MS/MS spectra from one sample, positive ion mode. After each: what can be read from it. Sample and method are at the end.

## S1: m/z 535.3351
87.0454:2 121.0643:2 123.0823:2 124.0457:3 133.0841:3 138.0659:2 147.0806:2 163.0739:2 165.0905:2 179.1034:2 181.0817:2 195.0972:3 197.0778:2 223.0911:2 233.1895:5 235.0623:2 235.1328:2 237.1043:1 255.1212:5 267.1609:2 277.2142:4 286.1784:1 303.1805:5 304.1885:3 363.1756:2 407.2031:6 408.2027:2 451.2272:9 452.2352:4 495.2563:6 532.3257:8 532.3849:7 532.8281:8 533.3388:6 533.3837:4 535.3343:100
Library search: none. No confident formula. Low-mass fragments fit 138.0659 C6H8N3O+, 121.0643 C8H9O+. Observed at 7.6 min.

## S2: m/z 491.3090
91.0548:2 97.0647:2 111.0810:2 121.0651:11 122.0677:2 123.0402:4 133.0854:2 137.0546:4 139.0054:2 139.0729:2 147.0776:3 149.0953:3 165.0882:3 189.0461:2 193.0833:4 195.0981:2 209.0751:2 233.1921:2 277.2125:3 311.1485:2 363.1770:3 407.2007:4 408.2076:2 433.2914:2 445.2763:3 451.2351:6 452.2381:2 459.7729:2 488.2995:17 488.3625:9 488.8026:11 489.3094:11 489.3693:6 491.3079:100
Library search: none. No confident formula. Low-mass fragments fit 121.0651 C8H9O+, 97.0647 C6H9O+. Observed at 7.7 min.

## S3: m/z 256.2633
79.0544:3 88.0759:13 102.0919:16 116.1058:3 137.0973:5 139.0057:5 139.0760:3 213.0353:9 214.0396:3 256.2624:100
Likely formula C16H33NO ([M+H]+, ion C16H34NO+). This scan alone may not settle the call. Estimated probability 0.89. Observed at 7.7 min.
Annotated peaks: 256.2624 C16H34NO+ (precursor) | 102.0919 C5H12NO+ | 88.0759 C4H10NO+ | 79.0544 C6H7+
Ranked candidates for C16H33NO [M+H]+: Palmitamide, CCCCCCCCCCCCCCCC(N)=O: 0.27 | not listed: 0.73

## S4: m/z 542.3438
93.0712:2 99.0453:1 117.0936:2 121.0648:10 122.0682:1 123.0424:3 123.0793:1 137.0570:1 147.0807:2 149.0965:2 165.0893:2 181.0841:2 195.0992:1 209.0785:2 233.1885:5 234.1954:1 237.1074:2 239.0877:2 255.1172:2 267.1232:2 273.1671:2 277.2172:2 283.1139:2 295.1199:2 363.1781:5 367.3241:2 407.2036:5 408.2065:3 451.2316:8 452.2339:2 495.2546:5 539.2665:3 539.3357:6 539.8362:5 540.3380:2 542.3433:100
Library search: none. No confident formula. Low-mass fragments fit 149.0965 C10H13O+, 121.0648 C8H9O+. Observed at 7.8 min.

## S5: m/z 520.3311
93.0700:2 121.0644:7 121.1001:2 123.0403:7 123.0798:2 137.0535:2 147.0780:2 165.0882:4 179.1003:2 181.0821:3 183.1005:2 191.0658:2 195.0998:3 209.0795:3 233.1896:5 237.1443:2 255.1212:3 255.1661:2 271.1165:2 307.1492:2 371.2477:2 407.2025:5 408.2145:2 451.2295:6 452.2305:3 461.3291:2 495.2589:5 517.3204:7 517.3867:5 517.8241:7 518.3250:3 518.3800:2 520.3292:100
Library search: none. No confident formula. Low-mass fragments fit 121.0644 C8H9O+, 93.0700 C7H9+. Observed at 7.9 min.

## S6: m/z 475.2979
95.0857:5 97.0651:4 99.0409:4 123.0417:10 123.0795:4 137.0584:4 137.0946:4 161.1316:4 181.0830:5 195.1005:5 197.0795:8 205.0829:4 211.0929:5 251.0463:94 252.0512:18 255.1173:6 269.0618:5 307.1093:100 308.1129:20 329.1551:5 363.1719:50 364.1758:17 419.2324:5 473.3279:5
Likely formula C28H43O4P ([M+H]+, ion C28H44O4P+). Class: Organic phosphoric acids and derivatives. Estimated probability 0.87. Observed at 8.2 min.
Annotated peaks: 363.1719 C20H28O4P+ | 307.1093 C16H20O4P+ | 255.1173 C20H15+ | 251.0463 C12H12O4P+ | 123.0795 C8H11O+ | 95.0857 C7H11+
Ranked candidates for C28H43O4P [M+H]+: bis(2,4-ditert-butylphenyl) hydrogen phosphate, CC(C)(C)c1ccc(OP(=O)(O)Oc2ccc(C(C)(C)C)cc2C(C)(C)C)c(C(C)(C)C)c1: 0.30 | bis(2,6-ditert-butylphenyl) hydrogen phosphate, CC(C)(C)c1cccc(C(C)(C)C)c1OP(=O)(O)Oc1c(C(C)(C)C)cccc1C(C)(C)C: 0.07 | CC(C)(C)CC(C)(C)c1ccc(OP(=O)(O)Oc2ccc(C(C)(C)CC(C)(C)C)cc2)cc1: 0.04 | bis(3,5-ditert-butylphenyl) hydrogen phosphate, CC(C)(C)c1cc(OP(=O)(O)Oc2cc(C(C)(C)C)cc(C(C)(C)C)c2)cc(C(C)(C)C)c1: 0.03 | not listed: 0.56

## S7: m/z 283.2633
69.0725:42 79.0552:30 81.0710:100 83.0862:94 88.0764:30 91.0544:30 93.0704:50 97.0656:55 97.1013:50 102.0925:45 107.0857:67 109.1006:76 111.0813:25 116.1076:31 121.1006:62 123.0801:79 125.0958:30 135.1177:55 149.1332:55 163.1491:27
Ion formula C18H35O2+; adduct and structure open. Estimated probability 0.98. Observed at 8.5 min.
Annotated peaks: 149.1332 C11H17+ | 135.1177 C10H15+ | 125.0958 C8H13O+ | 123.0801 C8H11O+ | 121.1006 C9H13+ | 111.0813 C7H11O+ | 109.1006 C8H13+ | 107.0857 C8H11+ | 97.1013 C7H13+ | 97.0656 C6H9O+ | 93.0704 C7H9+ | 91.0544 C7H7+ | 83.0862 C6H11+ | 79.0552 C6H7+

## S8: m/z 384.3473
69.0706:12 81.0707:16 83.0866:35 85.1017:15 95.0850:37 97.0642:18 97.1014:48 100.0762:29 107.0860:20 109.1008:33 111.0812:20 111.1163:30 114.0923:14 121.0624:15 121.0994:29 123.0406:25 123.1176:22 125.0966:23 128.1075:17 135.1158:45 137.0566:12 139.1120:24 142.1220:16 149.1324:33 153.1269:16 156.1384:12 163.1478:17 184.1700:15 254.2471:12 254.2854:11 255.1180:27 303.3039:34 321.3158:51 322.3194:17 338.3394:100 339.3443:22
Likely formula C23H45NO3 ([M+H]+, ion C23H46NO3+). Estimated probability 0.90. Observed at 8.5 min.
Annotated peaks: 321.3158 C22H41O+ | 303.3039 C22H39+ | 254.2471 C16H32NO+ | 184.1700 C11H22NO+ | 163.1478 C12H19+ | 156.1384 C9H18NO+ | 153.1269 C10H17O+ | 149.1324 C11H17+ | 142.1220 C8H16NO+ | 139.1120 C9H15O+ | 135.1158 C10H15+ | 128.1075 C7H14NO+ | 125.0966 C8H13O+ | 123.1176 C9H15+ | 114.0923 C6H12NO+ | 111.1163 C8H15+ | 111.0812 C7H11O+ | 109.1008 C8H13+ | 107.0860 C8H11+ | 100.0762 C5H10NO+ | 97.1014 C7H13+ | 97.0642 C6H9O+ | 95.0850 C7H11+ | 85.1017 C6H13+ | 81.0707 C6H9+ | 69.0706 C5H9+
Ranked candidates for C23H45NO3 [M+H]+: 23-amino-23-oxotricosanoic acid, NC(=O)CCCCCCCCCCCCCCCCCCCCCC(=O)O: 0.14 | not listed: 0.86

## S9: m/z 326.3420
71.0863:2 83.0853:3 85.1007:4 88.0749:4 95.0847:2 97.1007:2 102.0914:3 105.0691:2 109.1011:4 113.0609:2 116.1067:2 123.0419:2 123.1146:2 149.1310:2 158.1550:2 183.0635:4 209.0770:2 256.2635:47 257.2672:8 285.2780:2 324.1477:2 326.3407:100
Likely formula C21H43NO ([M+H]+, ion C21H44NO+). Class: Fatty Acyls. Estimated probability 0.95. Observed at 8.9 min.
Annotated peaks: 326.3407 C21H44NO+ (precursor) | 256.2635 C16H34NO+ | 116.1067 C6H14NO+ | 109.1011 C8H13+ | 102.0914 C5H12NO+ | 97.1007 C7H13+ | 95.0847 C7H11+ | 88.0749 C4H10NO+ | 85.1007 C6H13+ | 83.0853 C6H11+ | 71.0863 C5H11+
Ranked candidates for C21H43NO [M+H]+: amylamine-C16:0, CCCCCCCCCCCCCCCC(=O)NCCCCC: 0.16 | N-(3-methylbutyl)hexadecanamide, CCCCCCCCCCCCCCCC(=O)NCCC(C)C: 0.10 | CCCCCCCCCCCCCCCC(=O)NCC(C)CC (in silico): 0.06 | not listed: 0.68

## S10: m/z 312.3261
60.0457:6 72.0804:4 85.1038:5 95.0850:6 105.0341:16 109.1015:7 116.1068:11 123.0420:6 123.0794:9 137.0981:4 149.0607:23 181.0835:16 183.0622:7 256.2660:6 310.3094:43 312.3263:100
Ion formula probably C20H42NO+. Observed at 9.0 min.

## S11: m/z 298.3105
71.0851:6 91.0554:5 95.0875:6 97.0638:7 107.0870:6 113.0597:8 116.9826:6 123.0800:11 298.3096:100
Ion formula C19H40NO+; adduct and structure open. Observed at 9.1 min.

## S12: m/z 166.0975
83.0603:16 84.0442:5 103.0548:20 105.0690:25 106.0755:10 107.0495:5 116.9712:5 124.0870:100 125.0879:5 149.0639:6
Ion formula probably C8H12N3O+. Estimated probability 0.63. Observed at 9.3 min.
Annotated peaks: 124.0870 C6H10N3+ | 107.0495 C7H7O+ | 84.0442 C4H6NO+ | 83.0603 C4H7N2+

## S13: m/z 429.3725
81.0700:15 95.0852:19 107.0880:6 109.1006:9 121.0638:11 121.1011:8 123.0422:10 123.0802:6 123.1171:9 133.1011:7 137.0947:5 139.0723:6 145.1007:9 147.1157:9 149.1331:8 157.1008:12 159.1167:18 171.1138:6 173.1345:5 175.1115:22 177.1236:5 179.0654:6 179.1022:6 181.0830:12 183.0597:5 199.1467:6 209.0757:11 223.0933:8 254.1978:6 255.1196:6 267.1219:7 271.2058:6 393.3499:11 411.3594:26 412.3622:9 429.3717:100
Ion formula C29H49O2+; adduct and structure open. Observed at 9.4 min.

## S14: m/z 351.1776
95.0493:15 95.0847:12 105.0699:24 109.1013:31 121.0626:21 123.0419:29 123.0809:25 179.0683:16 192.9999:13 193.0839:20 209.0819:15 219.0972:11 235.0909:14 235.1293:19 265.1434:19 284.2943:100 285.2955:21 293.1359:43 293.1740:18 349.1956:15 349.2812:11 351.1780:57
Ion formula probably C17H28NaO6+. The call may need more than this one scan. Estimated probability 0.70. Observed at 9.5 min.
Annotated peaks: 351.1780 C17H28NaO6+ (precursor) | 293.1740 C17H25O4+ | 293.1359 C14H22NaO5+ | 265.1434 C15H21O4+ | 193.0839 C9H14NaO3+ | 179.0683 C8H12NaO3+ | 123.0809 C8H11O+ | 123.0419 C5H8NaO2+ | 121.0626 C6H10NaO+ | 109.1013 C8H13+ | 105.0699 C8H9+ | 95.0847 C7H11+ | 95.0493 C6H7O+

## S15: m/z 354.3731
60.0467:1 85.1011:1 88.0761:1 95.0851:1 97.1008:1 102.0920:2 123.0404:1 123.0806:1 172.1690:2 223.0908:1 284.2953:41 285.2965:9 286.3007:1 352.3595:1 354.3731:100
Likely formula C23H47NO ([M+H]+, ion C23H48NO+). Class: Fatty Acyls. Estimated probability 0.98. Observed at 9.5 min.
Annotated peaks: 354.3731 C23H48NO+ (precursor) | 284.2953 C18H38NO+ | 102.0920 C5H12NO+
Ranked candidates for C23H47NO [M+H]+: amylamine-C18:0, CCCCCCCCCCCCCCCCCC(=O)NCCCCC: 0.30 | N-(3-methylbutyl)octadecanamide, CCCCCCCCCCCCCCCCCC(=O)NCCC(C)C: 0.14 | CCCCCNC(=O)CCCCCCCCCCCCCCC(C)C (in silico): 0.05 | CCCCCCCCCCCCCCCCCC(=O)NCC(C)CC (in silico): 0.04 | not listed: 0.47

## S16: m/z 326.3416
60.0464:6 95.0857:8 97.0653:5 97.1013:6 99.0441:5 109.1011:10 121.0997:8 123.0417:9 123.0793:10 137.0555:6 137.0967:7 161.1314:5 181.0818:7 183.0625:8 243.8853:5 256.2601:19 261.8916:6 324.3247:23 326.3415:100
Ion formula C21H44NO+; adduct and structure open. This scan alone may not settle the call. Observed at 9.5 min.

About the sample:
Organism: Homo sapiens
MS platform: maXis
Preparation in this study: Stool swabs extracted in 1:9 water:ethanol overnight at -20 C; milk extracted with methanol (1:4), resuspended in 1:1 methanol:water. C18 UHPLC, Bruker maXis HD qToF, positive mode MS/MS.
Sample metadata: clinical group: preterm infant; method: C18 RP-UHPLC, positive mode, Bruker maXis; material: infant stool
Dataset: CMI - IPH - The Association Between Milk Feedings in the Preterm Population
